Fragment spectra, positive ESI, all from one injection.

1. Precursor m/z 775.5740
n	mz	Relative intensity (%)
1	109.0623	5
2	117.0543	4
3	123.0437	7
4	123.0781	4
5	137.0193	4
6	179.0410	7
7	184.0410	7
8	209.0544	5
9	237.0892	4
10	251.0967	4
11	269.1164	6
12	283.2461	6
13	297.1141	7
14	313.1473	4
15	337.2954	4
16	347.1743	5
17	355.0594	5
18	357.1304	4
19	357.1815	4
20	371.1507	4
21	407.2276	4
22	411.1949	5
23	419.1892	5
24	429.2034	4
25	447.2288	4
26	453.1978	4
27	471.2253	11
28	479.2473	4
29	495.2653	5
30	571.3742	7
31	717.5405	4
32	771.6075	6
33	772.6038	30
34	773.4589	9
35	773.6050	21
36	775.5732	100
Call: Small ions: 123.0437 C7H7O2+, 117.0543 C5H9O3+. RT 5.8 min.

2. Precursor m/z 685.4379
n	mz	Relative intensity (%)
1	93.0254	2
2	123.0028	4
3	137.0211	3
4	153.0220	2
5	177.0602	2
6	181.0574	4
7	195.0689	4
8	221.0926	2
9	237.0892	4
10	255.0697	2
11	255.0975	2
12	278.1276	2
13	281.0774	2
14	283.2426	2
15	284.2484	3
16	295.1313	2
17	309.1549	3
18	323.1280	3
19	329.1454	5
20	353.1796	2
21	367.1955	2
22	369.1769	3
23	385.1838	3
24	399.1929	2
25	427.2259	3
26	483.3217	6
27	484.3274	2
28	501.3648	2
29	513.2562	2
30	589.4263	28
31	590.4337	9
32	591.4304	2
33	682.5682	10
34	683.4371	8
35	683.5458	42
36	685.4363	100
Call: Tentative composition C42H63NaO4P+. Another ion of the same compound would help confirm this. RT 6.0 min.

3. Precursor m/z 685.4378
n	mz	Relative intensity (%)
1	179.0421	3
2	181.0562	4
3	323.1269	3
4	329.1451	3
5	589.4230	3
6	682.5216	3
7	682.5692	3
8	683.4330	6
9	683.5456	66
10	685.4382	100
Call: The ion is C42H63NaO4P+. Another ion of the same compound would help confirm this. RT 6.1 min.

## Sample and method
Organism: Pseudo-nitzschia multistriata
MS platform: impact HD
Extract: methanol; C18 solid phase extraction
Material: culture supernatant (exometabolome)
Study: Pseudo-nitzschia multistriata
